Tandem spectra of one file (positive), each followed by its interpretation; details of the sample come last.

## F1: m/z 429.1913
328.131 ; intensité 100 C19H20O5+•
313.107 ; intensité 25 C18H17O5+
388.152 ; intensité 15 C21H24O7+•
151.075 ; intensité 13 C9H11O2+
193.086 ; intensité 11 C11H13O3+
369.170 ; intensité 9 C22H25O5+
297.113 ; intensité 7 C18H17O4+
191.106 ; intensité 7
175.075 ; intensité 7 C11H11O2+
338.152 ; intensité 7
327.123 ; intensité 6 C19H19O5+
296.104 ; intensité 5
231.101 ; intensité 5 C14H15O3+
179.070 ; intensité 1
161.060 ; intensité 1
282.088 ; intensité 1
167.070 ; intensité 1
ID: Best ion formula, uncertain: C24H29O7+. Observed at 1009 s.

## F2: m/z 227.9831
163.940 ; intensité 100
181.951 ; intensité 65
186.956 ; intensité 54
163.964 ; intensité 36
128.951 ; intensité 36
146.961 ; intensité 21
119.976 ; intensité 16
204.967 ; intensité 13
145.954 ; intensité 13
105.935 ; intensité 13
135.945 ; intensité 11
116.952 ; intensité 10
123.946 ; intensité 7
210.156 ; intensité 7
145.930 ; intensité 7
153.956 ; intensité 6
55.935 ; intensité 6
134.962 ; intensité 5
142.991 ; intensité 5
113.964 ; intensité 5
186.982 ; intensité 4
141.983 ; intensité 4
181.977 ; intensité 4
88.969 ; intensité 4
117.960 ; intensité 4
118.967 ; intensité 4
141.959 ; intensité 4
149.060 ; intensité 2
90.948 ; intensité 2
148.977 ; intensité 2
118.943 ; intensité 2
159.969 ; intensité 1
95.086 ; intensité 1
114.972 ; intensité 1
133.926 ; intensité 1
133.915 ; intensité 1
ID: Likely inorganic or metal-containing ion. Observed at 1059 s.

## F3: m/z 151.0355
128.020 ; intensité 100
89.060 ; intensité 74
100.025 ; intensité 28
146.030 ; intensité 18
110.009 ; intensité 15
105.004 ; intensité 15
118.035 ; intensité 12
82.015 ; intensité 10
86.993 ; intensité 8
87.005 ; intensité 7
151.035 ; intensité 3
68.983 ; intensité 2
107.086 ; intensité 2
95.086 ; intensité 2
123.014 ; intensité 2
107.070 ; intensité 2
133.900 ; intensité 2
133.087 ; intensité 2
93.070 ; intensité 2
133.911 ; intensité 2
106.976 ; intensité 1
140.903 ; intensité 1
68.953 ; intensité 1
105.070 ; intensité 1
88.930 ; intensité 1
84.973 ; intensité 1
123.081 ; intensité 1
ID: Probably not a sample metabolite as such: magnesium adduct ion, MgC5H7N2O2+. Observed at 1014 s.

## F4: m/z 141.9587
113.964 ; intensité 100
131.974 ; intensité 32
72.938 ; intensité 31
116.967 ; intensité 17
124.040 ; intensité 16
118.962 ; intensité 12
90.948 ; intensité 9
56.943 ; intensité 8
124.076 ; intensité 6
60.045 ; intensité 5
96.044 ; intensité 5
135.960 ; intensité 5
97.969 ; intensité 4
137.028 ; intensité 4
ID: Likely inorganic or metal-containing ion. Observed at 1008 s.

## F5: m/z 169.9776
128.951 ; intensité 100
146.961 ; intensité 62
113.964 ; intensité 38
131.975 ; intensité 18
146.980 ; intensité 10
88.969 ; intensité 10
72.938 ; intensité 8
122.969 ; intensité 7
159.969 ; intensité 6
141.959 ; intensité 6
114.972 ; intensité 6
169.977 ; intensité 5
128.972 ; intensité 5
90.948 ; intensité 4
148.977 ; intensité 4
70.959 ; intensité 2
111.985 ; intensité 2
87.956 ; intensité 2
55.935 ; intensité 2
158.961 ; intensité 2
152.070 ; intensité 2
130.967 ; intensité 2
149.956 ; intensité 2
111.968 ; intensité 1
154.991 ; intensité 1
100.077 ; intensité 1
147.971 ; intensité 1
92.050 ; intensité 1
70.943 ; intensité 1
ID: Likely inorganic or metal-containing ion. Observed at 1021 s.

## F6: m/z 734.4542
215.128 ; intensité 100 C11H19O4+
89.060 ; intensité 30 C4H9O2+
259.154 ; intensité 18 C13H23O5+
133.086 ; intensité 16 C6H13O3+
303.180 ; intensité 15 C15H27O6+
734.454 ; intensité 13 precursor
177.112 ; intensité 5 C8H17O4+
347.205 ; intensité 5
699.418 ; intensité 4
717.417 ; intensité 3
640.201 ; intensité 3
560.910 ; intensité 2
172.192 ; intensité 2
ID: Ion C33H68NO16+, likely [M+NH4]+ of C33H64O16; structure open. Observed at 1014 s.

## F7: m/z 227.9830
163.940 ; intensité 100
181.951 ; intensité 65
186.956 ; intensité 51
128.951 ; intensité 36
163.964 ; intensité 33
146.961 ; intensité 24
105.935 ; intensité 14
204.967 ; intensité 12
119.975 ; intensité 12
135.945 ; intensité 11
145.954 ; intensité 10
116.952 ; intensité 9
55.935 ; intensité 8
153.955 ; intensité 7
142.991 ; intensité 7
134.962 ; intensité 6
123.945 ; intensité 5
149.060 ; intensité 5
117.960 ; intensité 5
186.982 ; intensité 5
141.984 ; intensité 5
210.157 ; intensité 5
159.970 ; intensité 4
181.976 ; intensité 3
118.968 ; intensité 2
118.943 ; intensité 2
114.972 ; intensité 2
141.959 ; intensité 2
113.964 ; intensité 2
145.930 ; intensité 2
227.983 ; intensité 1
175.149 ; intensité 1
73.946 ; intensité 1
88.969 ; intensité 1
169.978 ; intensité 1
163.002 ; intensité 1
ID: Likely inorganic or metal-containing ion. Observed at 1080 s.

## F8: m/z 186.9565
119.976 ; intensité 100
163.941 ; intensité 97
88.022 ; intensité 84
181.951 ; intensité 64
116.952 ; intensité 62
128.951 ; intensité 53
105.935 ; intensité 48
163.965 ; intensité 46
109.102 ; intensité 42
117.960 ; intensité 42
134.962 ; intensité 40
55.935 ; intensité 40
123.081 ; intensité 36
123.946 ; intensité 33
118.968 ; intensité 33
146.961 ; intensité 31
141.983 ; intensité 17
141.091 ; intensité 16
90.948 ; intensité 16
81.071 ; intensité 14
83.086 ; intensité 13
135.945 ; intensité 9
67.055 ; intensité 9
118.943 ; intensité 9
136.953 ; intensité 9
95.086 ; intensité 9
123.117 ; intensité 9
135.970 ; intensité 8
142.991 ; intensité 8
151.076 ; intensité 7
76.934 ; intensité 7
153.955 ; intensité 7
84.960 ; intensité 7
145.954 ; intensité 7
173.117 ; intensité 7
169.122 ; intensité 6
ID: Likely inorganic or metal-containing ion. Observed at 1074 s.

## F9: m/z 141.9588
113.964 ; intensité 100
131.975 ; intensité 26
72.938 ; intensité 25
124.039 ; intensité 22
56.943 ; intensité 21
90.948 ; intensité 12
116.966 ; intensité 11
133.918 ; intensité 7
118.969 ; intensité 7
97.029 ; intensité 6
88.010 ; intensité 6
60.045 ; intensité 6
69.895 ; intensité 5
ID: Likely inorganic or metal-containing ion. Observed at 1062 s.

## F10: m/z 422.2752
387.238 ; intensité 100 C20H35O7+
245.138 ; intensité 71 C12H21O5+
217.144 ; intensité 68 C11H21O4+
189.112 ; intensité 42 C9H17O4+
125.096 ; intensité 36 C8H13O+
227.128 ; intensité 20 C12H19O4+
97.102 ; intensité 19 C7H13+
369.228 ; intensité 19 C20H33O6+
171.102 ; intensité 13 C9H15O3+
143.107 ; intensité 7 C8H15O2+
107.086 ; intensité 6 C8H11+
83.086 ; intensité 3
153.091 ; intensité 3
55.055 ; intensité 3
199.133 ; intensité 3
135.081 ; intensité 3
79.055 ; intensité 3
313.202 ; intensité 1
ID: Best ion formula, uncertain: C20H40NO8+. Observed at 1081 s.

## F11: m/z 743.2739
743.273 ; intensité 100 precursor
177.091 ; intensité 28 C11H13O2+
467.189 ; intensité 15 C21H32NaO10+
147.080 ; intensité 5 C10H11O+
119.086 ; intensité 5 C9H11+
681.275 ; intensité 5 C31H46NaO15+
535.521 ; intensité 4
535.453 ; intensité 4
133.876 ; intensité 4
133.884 ; intensité 3
94.107 ; intensité 3
ID: Best ion formula, uncertain: C32H48NaO18+. Observed at 1012 s.

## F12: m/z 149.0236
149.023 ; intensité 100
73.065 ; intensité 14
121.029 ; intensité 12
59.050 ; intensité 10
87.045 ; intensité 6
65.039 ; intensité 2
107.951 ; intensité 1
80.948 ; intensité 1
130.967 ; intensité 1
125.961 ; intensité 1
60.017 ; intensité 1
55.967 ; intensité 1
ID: Composition C8H5O3+; not identified further. May be an in-source fragment. Observed at 1076 s.

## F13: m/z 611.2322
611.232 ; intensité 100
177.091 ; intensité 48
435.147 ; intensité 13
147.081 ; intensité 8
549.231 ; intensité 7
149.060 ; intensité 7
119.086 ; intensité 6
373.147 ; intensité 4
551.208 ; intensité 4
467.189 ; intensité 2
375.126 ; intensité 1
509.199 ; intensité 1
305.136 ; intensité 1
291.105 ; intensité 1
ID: Fragments with one fitting formula: 119.086 C9H11+. Formula candidates: C24H39N2O16+ 0.22. Observed at 1040 s.

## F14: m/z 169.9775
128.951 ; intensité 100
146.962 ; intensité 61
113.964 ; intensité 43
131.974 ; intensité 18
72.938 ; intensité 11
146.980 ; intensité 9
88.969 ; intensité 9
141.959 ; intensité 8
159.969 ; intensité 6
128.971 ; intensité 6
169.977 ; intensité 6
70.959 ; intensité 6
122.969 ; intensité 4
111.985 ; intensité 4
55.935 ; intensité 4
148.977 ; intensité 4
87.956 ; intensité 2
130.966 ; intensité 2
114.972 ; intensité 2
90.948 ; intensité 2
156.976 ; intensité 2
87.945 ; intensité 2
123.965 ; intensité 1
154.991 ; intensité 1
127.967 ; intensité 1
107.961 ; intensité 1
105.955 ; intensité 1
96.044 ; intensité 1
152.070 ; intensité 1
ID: Likely inorganic or metal-containing ion. Observed at 1045 s.

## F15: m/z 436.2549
401.217 ; intensité 100 C20H33O8+
245.138 ; intensité 99 C12H21O5+
231.123 ; intensité 57 C11H19O5+
227.128 ; intensité 55 C12H19O4+
213.112 ; intensité 38 C11H17O4+
189.112 ; intensité 28 C9H17O4+
383.206 ; intensité 20 C20H31O7+
125.096 ; intensité 18 C8H13O+
175.096 ; intensité 16 C8H15O4+
157.086 ; intensité 14 C8H13O3+
83.086 ; intensité 10 C6H11+
171.101 ; intensité 10 C9H15O3+
111.081 ; intensité 8 C7H11O+
97.102 ; intensité 7 C7H13+
107.086 ; intensité 4
129.091 ; intensité 3
139.075 ; intensité 3
143.107 ; intensité 2
129.055 ; intensité 2
201.112 ; intensité 2
153.091 ; intensité 1
213.133 ; intensité 1
69.071 ; intensité 1
55.055 ; intensité 1
ID: Best ion formula, uncertain: C20H38NO9+. Observed at 1059 s.

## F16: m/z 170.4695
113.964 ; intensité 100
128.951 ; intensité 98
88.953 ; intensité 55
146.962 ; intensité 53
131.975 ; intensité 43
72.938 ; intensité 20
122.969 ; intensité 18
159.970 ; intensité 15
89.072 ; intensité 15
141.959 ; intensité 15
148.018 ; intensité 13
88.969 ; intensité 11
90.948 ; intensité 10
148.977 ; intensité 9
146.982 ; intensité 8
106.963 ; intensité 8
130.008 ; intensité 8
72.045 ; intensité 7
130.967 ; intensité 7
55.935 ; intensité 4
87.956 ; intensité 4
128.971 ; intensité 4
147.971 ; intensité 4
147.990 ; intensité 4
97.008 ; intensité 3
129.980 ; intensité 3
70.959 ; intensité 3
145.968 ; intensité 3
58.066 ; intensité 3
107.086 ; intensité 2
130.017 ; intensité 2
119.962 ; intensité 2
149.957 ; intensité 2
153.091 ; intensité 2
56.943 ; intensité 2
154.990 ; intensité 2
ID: Likely inorganic or metal-containing ion. Observed at 1068 s.

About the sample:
Sample origin: Piper nigrum
MS platform: Q Exactive
Run details: material: leaf
Project: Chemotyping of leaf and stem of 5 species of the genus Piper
